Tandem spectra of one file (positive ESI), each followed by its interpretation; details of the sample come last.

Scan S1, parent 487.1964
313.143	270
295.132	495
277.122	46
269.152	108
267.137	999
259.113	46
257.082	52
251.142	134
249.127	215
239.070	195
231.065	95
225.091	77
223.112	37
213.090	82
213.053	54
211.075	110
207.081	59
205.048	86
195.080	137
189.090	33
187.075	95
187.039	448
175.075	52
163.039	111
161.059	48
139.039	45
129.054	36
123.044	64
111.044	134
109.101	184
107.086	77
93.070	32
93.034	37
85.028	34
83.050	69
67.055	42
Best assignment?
Low-mass fragments fit 123.044 C7H7O2+, 111.044 C6H7O2+, 109.101 C8H13+, 107.086 C8H11+, 83.050 C5H7O+. Tentative formulas, best first: C27H27N4O5+, score 0.10. It comes off at 5.0 min.

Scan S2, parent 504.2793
504.279	999	C24H42NO10+ precursor
460.290	384	C23H42NO8+ loss of CO2
441.229	41
406.108	69
334.653	51
272.831	35
229.070	61	C10H13O6+
184.057	31
145.061	82
137.132	176	C10H17+
127.039	63	C6H7O3+
102.093	39
85.029	48	C4H5O2+
81.070	103	C6H9+
Annotation?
Ion formula probably C24H42NO10+. A better scan would help confirm this. (p = 0.86). It comes off at 4.8 min.

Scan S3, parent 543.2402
543.241	999	C24H40NaO12+ precursor
525.230	641	C24H38NaO11+ loss of H2O
507.220	246
499.250	266	C23H40NaO10+ loss of CO2
481.240	260	C23H38NaO9+ loss of CH2O3
463.230	109	C23H36NaO8+ loss of CH4O4
457.239	54	C21H38NaO9+ loss of C3H2O3
457.168	32	C19H30NaO11+ loss of C5H10O
455.188	169	C20H32NaO10+ loss of C4H8O2
439.229	60	C21H36NaO8+ loss of C3H4O4
421.221	14
411.199	57	C19H32NaO8+ loss of C5H8O4
295.188	77	C15H28NaO4+
289.053	19
287.037	18
277.177	59	C15H26NaO3+
259.167	19
245.063	13
243.047	23
What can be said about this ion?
C24H40NaO12+; most likely C24H40O12 as [M+Na]+. No structure assigned. (p = 0.89). It comes off at 5.0 min.

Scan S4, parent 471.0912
471.091	999	C23H19O11+ precursor
439.065	344	C22H15O10+ loss of CH4O
427.193	40
411.071	100	C21H15O9+ loss of C2H4O2
385.179	25
379.048	36
353.037	26
337.099	56
329.030	29
309.036	80
303.049	552	C15H11O7+ loss of C8H8O4
302.042	50
301.034	75	C15H9O7+ loss of C8H10O4
185.042	41
171.077	24
171.065	120	C8H11O4+
170.057	96	C8H10O4+•
169.049	170	C8H9O4+
143.070	38	C7H11O3+
141.054	69	C7H9O3+
139.039	337	C7H7O3+
128.047	38
65.990	21
53.041	17
Which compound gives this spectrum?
C23H19O11+; most likely C23H18O11 as [M+H]+. No structure assigned. (p = 0.71). It comes off at 4.8 min.

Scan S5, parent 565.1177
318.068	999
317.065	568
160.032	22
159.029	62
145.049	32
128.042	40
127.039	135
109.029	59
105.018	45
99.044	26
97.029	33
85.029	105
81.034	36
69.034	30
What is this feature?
C25H25O15+; most likely C25H24O15 as [M+H]+. No structure assigned. It comes off at 5.1 min.

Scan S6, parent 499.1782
499.179	651	C21H32NaO12+ precursor
455.188	53	C20H32NaO10+ loss of CO2
439.156	68	C19H28NaO10+ loss of C2H4O2
395.168	36
319.081	260
163.039	999	C9H7O3+
Best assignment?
Ion formula probably C21H32NaO12+. Another ion of the same compound would help confirm this. (p = 0.84). It comes off at 5.0 min.

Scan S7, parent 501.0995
501.100	999	C22H22NaO12+ precursor
339.047	227	C16H12NaO7+ loss of C6H10O5
339.005	7
338.039	74	C16H11NaO7+•
321.112	11	C20H17O4+ loss of C2H5NaO8
309.076	8
185.042	139	C6H10NaO5+
165.044	5
163.038	16	C9H7O3+
What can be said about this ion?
[M+Na]+ of C22H22O12; a weak lead is Isorhamnetin-3-O-glucoside, COc1cc(-c2oc3cc(O)cc(O)c3c(=O)c2OC2OC(CO)C(O)C(O)C2O)ccc1O or something close to it. Class: Flavonoids. (p = 0.65). It comes off at 4.8 min.
Chance of each structure for C22H22O12 [M+Na]+: Isorhamnetin-3-O-glucoside, COc1cc(-c2oc3cc(O)cc(O)c3c(=O)c2OC2OC(CO)C(O)C(O)C2O)ccc1O 0.65; Rhamnetin 3-galactoside, COc1cc(O)c2c(=O)c(OC3OC(CO)C(O)C(O)C3O)c(-c3ccc(O)c(O)c3)oc2c1 0.20; none of these 0.15

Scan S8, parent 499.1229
499.121	54	C25H23O11+ precursor
455.188	52
439.157	83
395.167	44
319.081	249	C16H15O7+ loss of C9H8O4
163.039	999	C9H7O3+
What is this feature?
[M+H-H2O]+ of C25H24O12; best candidate, uncertain: Isochlorogenic acid A, O=C(C=Cc1ccc(O)c(O)c1)OC1CC(O)(C(=O)O)CC(OC(=O)C=Cc2ccc(O)c(O)c2)C1O. Class: Organooxygen compounds. (p = 0.50). It comes off at 4.9 min.
Chance of each structure: Isochlorogenic acid A, O=C(C=Cc1ccc(O)c(O)c1)OC1CC(O)(C(=O)O)CC(OC(=O)C=Cc2ccc(O)c(O)c2)C1O as [M+H-H2O]+ 0.50; 3,4-di-O-caffeoylquinic acid, O=C(C=Cc1ccc(O)c(O)c1)OC1CC(O)(C(=O)O)CC(O)C1OC(=O)C=Cc1ccc(O)c(O)c1 as [M+H-H2O]+ 0.06; Cynarin, O=C(C=Cc1ccc(O)c(O)c1)OC1CC(OC(=O)C=Cc2ccc(O)c(O)c2)(C(=O)O)CC(O)C1O as [M+H-H2O]+ 0.06; 3,4-Dicaffeoyl-1,5-quinolactone, O=C(C=Cc1ccc(O)c(O)c1)OC1CC2(O)CC(OC2=O)C1OC(=O)C=Cc1ccc(O)c(O)c1 as [M+H]+ 0.05; none of these 0.33

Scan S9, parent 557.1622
557.163	999	C26H30NaO12+ precursor
513.099	134	C23H22NaO12+ loss of C3H8
471.089	41	C21H20NaO11+ loss of C5H10O
419.074	28
363.104	60
349.979	25
339.139	49
334.710	58
334.674	43
316.106	31
309.167	37
309.035	159
308.027	43
297.869	30
278.945	26
271.042	224	C9H12NaO8+
264.840	25
244.151	27
227.053	108	C8H12NaO6+
219.118	25
219.064	32	C10H12NaO4+
201.054	58	C12H9O3+
201.037	376	C6H10NaO6+
185.042	116	C6H10NaO5+
163.039	27	C9H7O3+
113.021	45	C3H6NaO3+
112.013	32
92.971	24
83.011	55	C2H4NaO2+
82.952	30
74.957	22
Best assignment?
C26H30NaO12+; most likely C26H30O12 as [M+Na]+. No structure assigned. (p = 0.88). It comes off at 4.9 min.

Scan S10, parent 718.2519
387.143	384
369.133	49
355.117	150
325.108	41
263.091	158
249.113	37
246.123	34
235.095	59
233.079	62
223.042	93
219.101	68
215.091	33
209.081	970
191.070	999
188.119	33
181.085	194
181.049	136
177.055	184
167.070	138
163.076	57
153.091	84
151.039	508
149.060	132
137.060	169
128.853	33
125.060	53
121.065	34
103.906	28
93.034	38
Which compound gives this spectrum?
Low-mass fragments fit 153.091 C9H13O2+, 137.060 C8H9O2+, 125.060 C7H9O2+. It comes off at 4.9 min.

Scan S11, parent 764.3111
596.636	25
517.184	23
387.143	559	C21H23O7+
369.133	63	C21H21O6+
359.148	23
357.132	31
355.116	130
351.122	36
339.121	22
337.108	36
327.122	61	C19H19O5+
309.113	27
263.091	238	C14H15O5+
235.096	50	C13H15O4+
223.095	32
209.080	59	C11H13O4+
205.085	41
203.070	57	C12H11O3+
191.070	999	C11H11O3+
181.050	100	C9H9O4+
179.070	71	C10H11O3+
175.075	25
167.070	69	C9H11O3+
163.075	53	C10H11O2+
151.039	408	C8H7O3+
137.059	142	C8H9O2+
131.049	31
Which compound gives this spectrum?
[M+NH4]+ of C37H46O16; a weak lead is COc1cc(C2OC(c3cc(OC)c(OC(CO)C(O)c4ccc(OC5OC(CO)C(O)C(O)C5O)c(OC)c4)c(OC)c3)C3COCC23)ccc1O or something close to it. Class: Lignan glycosides. (p = 0.52). It comes off at 5.0 min.

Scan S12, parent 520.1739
520.174	228	C24H30N3O8S+ precursor
445.141	490
427.132	213	C22H23N2O5S+ loss of C2H7NO3
391.131	274	C19H23N2O5S+ loss of C5H7NO3
373.121	323	C19H21N2O4S+ loss of C5H9NO4
356.094	98	C19H18NO4S+ loss of C5H12N2O4
354.115	102	C20H20NO3S+ loss of C4H10N2O5
319.109	138
288.105	336	C16H18NO2S+
270.094	101	C16H16NOS+
269.059	130
229.068	203	C14H13OS+
227.051	131	C5H11N2O8+
216.084	505	C13H14NS+
214.044	125	C11H8N3S+
203.048	501
199.057	116	C13H11S+
195.080	213
182.096	125
173.042	106	C11H9S+
171.080	148	C12H11O+
166.032	226	C8H8NOS+
162.021	145	C5H8NO3S+
158.096	140	C11H12N+
145.061	999	C5H9N2O3+
144.011	115	C5H6NO2S+
130.050	192	C5H8NO3+
129.065	167	C5H9N2O2+
125.060	400	C7H9O2+
125.006	421	C6H5OS+
116.017	158	C4H6NOS+
107.049	116	C7H7O+
100.022	130	C4H6NS+
76.040	102	C2H6NO2+
73.029	241	C3H5O2+
70.029	167	C3H4NO+
What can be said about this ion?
C24H30N3O8S+; most likely C24H29N3O8S as [M+H]+. No structure assigned. Class: Carboxylic acids and derivatives. (p = 0.77). It comes off at 4.8 min.

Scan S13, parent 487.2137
487.214	999	C21H36NaO11+ precursor
313.143	71	C19H21O4+ loss of C2H15NaO7
295.133	126
295.101	8
277.122	16
269.152	30
267.137	196	C18H19O2+
257.080	19	C15H13O4+
253.085	8	C16H13O3+
251.143	31	C18H19O+
249.127	42	C18H17O+
241.122	13	C16H17O2+
239.069	59	C15H11O3+
231.065	23	C13H11O4+
225.090	33	C15H13O2+
213.091	24	C14H13O2+
213.054	11	C13H9O3+
211.075	24	C14H11O2+
207.080	18	C15H11O+
205.049	19	C11H9O4+
195.080	30	C14H11O+
187.074	25	C12H11O2+
187.039	113	C11H7O3+
175.074	9
161.059	12	C10H9O2+
143.049	13	C10H7O+
139.039	10	C7H7O3+
129.054	7
123.044	9	C7H7O2+
119.085	9	C9H11+
111.044	38	C6H7O2+
109.101	38	C8H13+
107.086	12	C8H11+
85.029	9	C4H5O2+
83.050	18	C5H7O+
67.055	7
What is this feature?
C21H36NaO11+; most likely C21H36O11 as [M+Na]+. No structure assigned. A better scan would help confirm this. (p = 0.74). It comes off at 4.9 min.
Chance of each structure for C21H36O11 [M+Na]+: C=CC(C)(CCC=C(C)CO)OC1OC(COC2OCC(O)C(O)C2O)C(O)C(O)C1O 0.12; none of these 0.88

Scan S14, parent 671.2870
671.287	334	C30H48NaO15+ precursor
627.299	46	C29H48NaO13+ loss of CO2
509.234	59	C24H38NaO10+ loss of C6H10O5
493.242	34
491.224	466	C24H36NaO9+ loss of C6H12O6
447.236	28
423.236	48	C21H36NaO7+
407.241	95	C21H36NaO6+
405.224	352	C21H34NaO6+
289.053	999	C9H14NaO9+
287.037	204	C9H12NaO9+
245.063	93	C8H14NaO7+
243.046	27
203.052	135	C6H12NaO6+
201.037	54	C6H10NaO6+
What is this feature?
Ion formula probably C30H48NaO15+. (p = 0.51). It comes off at 5.0 min.

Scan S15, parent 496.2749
325.111	30
317.195	24
163.060	144	C6H11O5+
145.049	277	C6H9O4+
137.132	999	C10H17+
127.039	120	C6H7O3+
97.029	46	C5H5O2+
91.039	21
85.029	217	C4H5O2+
81.070	252	C6H9+
Annotation?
[M+NH4]+ of C22H38O11; a weak lead is Jasminoside N, CC(C)=CCCC(C)=CCOC1OC(COC2OC(CO)C(O)C(O)C2O)C(O)C(O)C1O or something close to it. Class: Prenol lipids. (p = 0.51). It comes off at 4.9 min.
Chance of each structure for C22H38O11 [M+NH4]+: Jasminoside N, CC(C)=CCCC(C)=CCOC1OC(COC2OC(CO)C(O)C(O)C2O)C(O)C(O)C1O 0.12; C=CC(C)(CCC=C(C)C)OC1OC(CO)C(OC2OC(CO)C(O)C(O)C2O)C(O)C1O 0.09; CC(C)=CCCC(C)=CCOC1OC(CO)C(OC2OC(CO)C(O)C(O)C2O)C(O)C1O 0.06; C=CC(C)(CCC=C(C)C)OC1OC(COC2OC(CO)C(O)C(O)C2O)C(O)C(O)C1O (in silico) 0.03; none of these 0.70

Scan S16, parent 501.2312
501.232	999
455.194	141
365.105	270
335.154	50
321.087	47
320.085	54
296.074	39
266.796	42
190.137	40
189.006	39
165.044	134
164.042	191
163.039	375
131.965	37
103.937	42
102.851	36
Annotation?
Ion formula probably C24H37O11+. A better scan would help confirm this. It comes off at 5.0 min.

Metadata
Sample origin: Silphium terebinthinaceum
Mass spectrometer: Orbitrap Fusion
Sample: setting: botanical garden, adult live plants; material: flower
Dataset: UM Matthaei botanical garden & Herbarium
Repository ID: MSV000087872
